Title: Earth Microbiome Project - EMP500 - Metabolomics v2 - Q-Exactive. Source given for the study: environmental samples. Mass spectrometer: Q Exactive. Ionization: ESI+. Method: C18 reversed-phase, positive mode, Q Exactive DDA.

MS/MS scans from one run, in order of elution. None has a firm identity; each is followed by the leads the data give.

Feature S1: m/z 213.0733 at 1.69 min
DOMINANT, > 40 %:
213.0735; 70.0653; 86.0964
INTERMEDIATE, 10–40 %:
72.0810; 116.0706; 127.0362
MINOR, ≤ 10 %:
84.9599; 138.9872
Low-mass fragments fit 70.0653 C4H8N+. Ranked ion formulas (unconfirmed): C6H17N2O2S2+, score 0.08.

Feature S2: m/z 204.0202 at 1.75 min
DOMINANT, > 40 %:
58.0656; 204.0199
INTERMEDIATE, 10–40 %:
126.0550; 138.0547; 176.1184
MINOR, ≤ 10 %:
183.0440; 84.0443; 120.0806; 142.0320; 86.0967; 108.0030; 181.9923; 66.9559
Low-mass fragments fit 126.0550 C6H8NO2+.

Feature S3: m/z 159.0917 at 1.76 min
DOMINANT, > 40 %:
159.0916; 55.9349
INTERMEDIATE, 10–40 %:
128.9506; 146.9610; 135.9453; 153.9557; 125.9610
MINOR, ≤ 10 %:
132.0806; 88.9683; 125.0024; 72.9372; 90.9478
Ion formula C10H11N2+; adduct and structure open. May be an in-source fragment. Much of the strong signal is not assigned to this ion.

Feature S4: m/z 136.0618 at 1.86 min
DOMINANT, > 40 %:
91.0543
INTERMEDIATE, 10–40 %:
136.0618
Best ion formula, uncertain: C5H6N5+. Much of the strong signal is not assigned to this ion.

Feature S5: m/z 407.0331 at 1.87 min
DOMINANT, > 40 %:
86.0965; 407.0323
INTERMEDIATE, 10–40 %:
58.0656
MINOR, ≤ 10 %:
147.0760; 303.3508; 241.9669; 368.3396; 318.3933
Likely formula C15H24Br2N2O ([M+H]+, ion C15H25Br2N2O+).
Chance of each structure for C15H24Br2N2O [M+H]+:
- 42% Aplysamine-1, CN(C)CCCOc1c(Br)cc(CCN(C)C)cc1Br
- 4% CNCCCc1cc(Br)c(OCCCN(C)C)c(Br)c1 (in silico)
- 4% CCC(N)Cc1cc(Br)c(OCCCN(C)C)c(Br)c1
- 50% something else
Assigned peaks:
- 407.0323 C15H25Br2N2O+ precursor
- 86.0965 C5H12N+
- 58.0656 C3H8N+

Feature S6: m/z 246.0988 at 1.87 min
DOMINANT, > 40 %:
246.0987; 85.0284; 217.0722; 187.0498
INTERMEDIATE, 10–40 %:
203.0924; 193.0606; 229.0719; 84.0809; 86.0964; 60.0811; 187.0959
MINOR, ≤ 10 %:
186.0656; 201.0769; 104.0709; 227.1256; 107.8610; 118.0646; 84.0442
Best ion formula, uncertain: C11H12N5O2+. This spectrum alone may not be enough to confirm it.
Chance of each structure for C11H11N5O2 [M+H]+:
- 26% N=C1NC(=O)C(=C2CCNC(=O)c3[nH]ccc32)N1
- 3% NC1=NC(=C2CNC(=O)c3[nH]ccc3C2)C(=O)N1
- 71% something else
Assigned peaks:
- 246.0987 C11H12N5O2+ precursor
- 229.0719 C11H9N4O2+ (loss of NH3)
- 217.0722 C10H9N4O2+ (loss of CH3N)
- 203.0924 C10H11N4O+ (loss of HNCO)
- 201.0769 C10H9N4O+ (loss of CH3NO)
- 187.0498 C10H7N2O2+ (loss of CH5N3)
- 186.0656 C10H8N3O+ (loss of CH4N2O)
- 118.0646 C8H8N+
- 85.0284 C4H5O2+
- 84.0442 C4H6NO+

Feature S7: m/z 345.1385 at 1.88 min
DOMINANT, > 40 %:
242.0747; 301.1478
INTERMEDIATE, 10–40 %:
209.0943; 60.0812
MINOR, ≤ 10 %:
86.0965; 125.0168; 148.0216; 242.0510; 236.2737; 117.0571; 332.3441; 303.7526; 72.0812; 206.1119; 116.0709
Best ion formula, uncertain: C17H21N4O2S+.
Chance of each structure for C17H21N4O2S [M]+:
- 15% C[N+](C)(C)C(Cc1cnc(Sc2c[nH]c3ccccc23)[nH]1)C(=O)O (in silico)
- 85% something else
Assigned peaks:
- 301.1478 C16H21N4S+ (loss of CO2)
- 242.0747 C13H12N3S+
- 209.0943 C13H11N3+•
- 148.0216 C8H6NS+
- 125.0168 C5H5N2S+
- 86.0965 C5H12N+
- 60.0812 C3H10N+

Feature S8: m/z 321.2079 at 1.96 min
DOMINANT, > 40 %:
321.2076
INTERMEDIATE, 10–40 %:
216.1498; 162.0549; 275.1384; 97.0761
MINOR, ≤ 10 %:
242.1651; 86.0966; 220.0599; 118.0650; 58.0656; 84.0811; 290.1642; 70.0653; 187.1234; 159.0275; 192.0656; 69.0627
Low-mass fragments fit 118.0650 C8H8N+, 97.0761 C5H9N2+, 86.0966 C5H12N+, 84.0811 C5H10N+, 70.0653 C4H8N+, 58.0656 C3H8N+.

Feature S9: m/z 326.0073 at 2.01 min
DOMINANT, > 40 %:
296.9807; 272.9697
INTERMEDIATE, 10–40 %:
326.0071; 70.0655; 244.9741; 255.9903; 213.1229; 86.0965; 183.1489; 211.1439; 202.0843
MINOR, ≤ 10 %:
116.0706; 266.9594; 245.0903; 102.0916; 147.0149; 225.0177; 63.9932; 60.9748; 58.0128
Ranked ion formulas (unconfirmed): C11H8N3O7S+, score 0.58. The first would be C11H7N3O7S as [M+H]+. Assuming C11H8N3O7S+: peaks explained: 255.9903 C9H6NO6S+, 244.9741 C8H5O7S+, 60.9748 CHOS+.

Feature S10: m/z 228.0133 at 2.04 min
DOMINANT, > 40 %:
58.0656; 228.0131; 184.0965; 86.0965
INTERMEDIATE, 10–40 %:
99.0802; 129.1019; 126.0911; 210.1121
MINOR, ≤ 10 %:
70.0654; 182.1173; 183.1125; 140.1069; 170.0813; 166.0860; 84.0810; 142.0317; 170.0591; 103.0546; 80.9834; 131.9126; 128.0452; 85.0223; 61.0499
Unassigned.

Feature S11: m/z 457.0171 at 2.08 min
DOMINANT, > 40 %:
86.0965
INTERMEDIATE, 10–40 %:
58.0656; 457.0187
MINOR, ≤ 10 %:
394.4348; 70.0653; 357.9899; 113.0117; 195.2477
Low-mass fragments fit 86.0965 C5H12N+, 70.0653 C4H8N+, 58.0656 C3H8N+.

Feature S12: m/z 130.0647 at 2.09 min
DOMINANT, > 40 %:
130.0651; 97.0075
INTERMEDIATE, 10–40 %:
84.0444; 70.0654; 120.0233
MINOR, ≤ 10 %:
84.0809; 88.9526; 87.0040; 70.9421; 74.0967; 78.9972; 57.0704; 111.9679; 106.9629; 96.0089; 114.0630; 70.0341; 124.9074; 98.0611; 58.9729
Best ion formula, uncertain: C9H8N+.

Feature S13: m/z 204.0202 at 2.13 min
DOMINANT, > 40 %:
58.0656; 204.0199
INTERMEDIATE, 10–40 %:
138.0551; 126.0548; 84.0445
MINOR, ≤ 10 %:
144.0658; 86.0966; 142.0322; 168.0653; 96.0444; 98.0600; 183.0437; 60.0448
Low-mass fragments fit 126.0548 C6H8NO2+.

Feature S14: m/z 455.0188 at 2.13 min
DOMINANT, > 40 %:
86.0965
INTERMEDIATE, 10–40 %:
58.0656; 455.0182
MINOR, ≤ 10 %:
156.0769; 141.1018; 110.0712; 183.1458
Low-mass fragments fit 156.0769 C6H10N3O2+, 86.0965 C5H12N+, 58.0656 C3H8N+.

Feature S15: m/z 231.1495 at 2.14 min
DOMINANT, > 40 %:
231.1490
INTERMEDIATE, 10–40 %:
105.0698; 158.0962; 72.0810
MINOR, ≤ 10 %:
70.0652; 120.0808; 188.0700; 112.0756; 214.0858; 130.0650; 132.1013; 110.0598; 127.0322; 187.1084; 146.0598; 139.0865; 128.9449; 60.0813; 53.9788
Best ion formula, uncertain: C14H19N2O+.
Chance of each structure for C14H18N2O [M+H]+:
- 13% 4-hydroxy-1-(2-phenylethyl)piperidine-4-carbonitrile, N#CC1(O)CCN(CCc2ccccc2)CC1
- 87% something else
Assigned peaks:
- 231.1490 C14H19N2O+ precursor
- 158.0962 C11H12N+ (loss of C3H7NO)
- 146.0598 C9H8NO+ (loss of C5H11N)
- 139.0865 C7H11N2O+ (loss of C7H8)
- 130.0650 C9H8N+
- 120.0808 C8H10N+
- 112.0756 C6H10NO+
- 110.0598 C6H8NO+
- 105.0698 C8H9+
- 72.0810 C4H10N+
- 70.0652 C4H8N+
- 60.0813 C3H10N+

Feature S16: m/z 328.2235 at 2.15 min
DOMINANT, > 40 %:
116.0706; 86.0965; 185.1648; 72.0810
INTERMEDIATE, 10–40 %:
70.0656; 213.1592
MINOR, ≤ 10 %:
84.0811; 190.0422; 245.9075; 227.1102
[M+H]+ of C16H29N3O4; a weak lead is Leu-Val-Pro, CC(C)CC(N)C(=O)NC(C(=O)N1CCCC1C(=O)O)C(C)C or something close to it. Class: Carboxylic acids and derivatives.
Chance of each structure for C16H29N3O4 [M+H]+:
- 10% Ile-Val-Pro, CCC(C)C(N)C(=O)NC(C(=O)N1CCCC1C(=O)O)C(C)C
- 8% Val-Ile-Pro, CCC(C)C(NC(=O)C(N)C(C)C)C(=O)N1CCCC1C(=O)O
- 6% Leu-Val-Pro, CC(C)CC(N)C(=O)NC(C(=O)N1CCCC1C(=O)O)C(C)C
- 4% Val-Leu-Pro, CC(C)CC(NC(=O)C(N)C(C)C)C(=O)N1CCCC1C(=O)O
- 72% something else
Assigned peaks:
- 213.1592 C11H21N2O2+
- 185.1648 C10H21N2O+
- 116.0706 C5H10NO2+
- 86.0965 C5H12N+
- 84.0811 C5H10N+
- 72.0810 C4H10N+
- 70.0656 C4H8N+
